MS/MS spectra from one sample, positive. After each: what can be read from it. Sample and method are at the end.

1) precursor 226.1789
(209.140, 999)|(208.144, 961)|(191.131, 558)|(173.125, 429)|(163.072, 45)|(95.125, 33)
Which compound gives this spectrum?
The ion is C13H24NO2+. This scan alone may not settle the call. RT = 1605 s

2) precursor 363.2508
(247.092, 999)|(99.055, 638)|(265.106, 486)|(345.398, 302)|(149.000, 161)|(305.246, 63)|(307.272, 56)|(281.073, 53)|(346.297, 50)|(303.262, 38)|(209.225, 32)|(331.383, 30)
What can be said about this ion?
The ion is C22H35O4+. This scan alone may not settle the call. Some main peaks are unassigned, so the spectrum may be mixed. RT = 1589 s

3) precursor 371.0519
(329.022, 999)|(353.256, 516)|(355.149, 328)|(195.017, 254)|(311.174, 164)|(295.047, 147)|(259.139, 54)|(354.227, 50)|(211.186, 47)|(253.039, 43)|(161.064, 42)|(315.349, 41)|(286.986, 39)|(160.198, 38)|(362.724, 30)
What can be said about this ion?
Likely metal adduct ion. This scan alone may not settle the call. (p = 0.76). RT = 1583 s

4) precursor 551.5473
(270.278, 999) <C17H36NO+>|(282.278, 282) <C18H36NO+>|(247.241, 110) <C18H31+>|(265.251, 64) <C18H33O+>|(111.116, 43) <C8H15+>|(95.084, 37)|(439.197, 35)
Annotation?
Likely formula C35H70N2O2 ([M+H]+, ion C35H71N2O2+). (p = 0.87). RT = 1577 s.
Structure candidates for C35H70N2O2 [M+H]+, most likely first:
N-[(heptadecanoylamino)methyl]heptadecanamide, CCCCCCCCCCCCCCCCC(=O)NCNC(=O)CCCCCCCCCCCCCCCC (0.41)
other (0.59)

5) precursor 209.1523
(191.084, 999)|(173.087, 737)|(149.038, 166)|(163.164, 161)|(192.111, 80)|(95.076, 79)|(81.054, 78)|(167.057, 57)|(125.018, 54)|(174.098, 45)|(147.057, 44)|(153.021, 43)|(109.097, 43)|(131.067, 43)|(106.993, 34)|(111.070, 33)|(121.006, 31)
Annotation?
Tentative composition C13H21O2+. Some main peaks are unassigned, so the spectrum may be mixed. RT = 1591 s

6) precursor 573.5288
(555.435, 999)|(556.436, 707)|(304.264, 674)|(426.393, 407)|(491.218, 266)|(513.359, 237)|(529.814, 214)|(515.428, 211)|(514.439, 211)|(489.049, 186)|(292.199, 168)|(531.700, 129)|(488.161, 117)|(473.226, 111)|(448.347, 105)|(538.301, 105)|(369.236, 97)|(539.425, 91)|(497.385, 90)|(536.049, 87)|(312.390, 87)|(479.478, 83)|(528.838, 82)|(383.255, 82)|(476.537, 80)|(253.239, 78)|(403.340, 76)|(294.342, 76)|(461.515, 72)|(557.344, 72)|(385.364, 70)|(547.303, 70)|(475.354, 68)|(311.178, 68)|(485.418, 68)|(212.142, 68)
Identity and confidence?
The ion is C35H70N2NaO2+. Another ion of the same compound would help confirm this. Some main peaks are unassigned, so the spectrum may be mixed. RT = 1584 s

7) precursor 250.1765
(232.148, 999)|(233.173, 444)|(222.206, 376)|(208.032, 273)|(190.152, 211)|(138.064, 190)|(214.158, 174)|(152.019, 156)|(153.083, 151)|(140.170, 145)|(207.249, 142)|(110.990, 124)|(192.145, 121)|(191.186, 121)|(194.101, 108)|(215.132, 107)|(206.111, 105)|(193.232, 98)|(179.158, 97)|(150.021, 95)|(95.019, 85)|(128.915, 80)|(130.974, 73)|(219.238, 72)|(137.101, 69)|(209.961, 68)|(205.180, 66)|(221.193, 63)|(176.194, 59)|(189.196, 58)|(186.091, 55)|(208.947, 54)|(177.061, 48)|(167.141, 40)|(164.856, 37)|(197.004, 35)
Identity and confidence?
The ion is C13H25NNaO2+. Another ion of the same compound would help confirm this. Some main peaks are unassigned, so the spectrum may be mixed. RT = 1602 s

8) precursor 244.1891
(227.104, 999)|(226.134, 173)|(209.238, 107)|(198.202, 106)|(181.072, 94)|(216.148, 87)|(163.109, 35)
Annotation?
The ion is C13H26NO3+. This scan alone may not settle the call. Some main peaks are unassigned, so the spectrum may be mixed. RT = 1601 s

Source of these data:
Organism or sample type: Homo sapiens
Acquired on: LTQ Orbitrap Velos
Sample metadata: time: 24 hours; treatment: mock infection; method: lipidomics, positive mode; material: Calu-3 2B4 cells
Project: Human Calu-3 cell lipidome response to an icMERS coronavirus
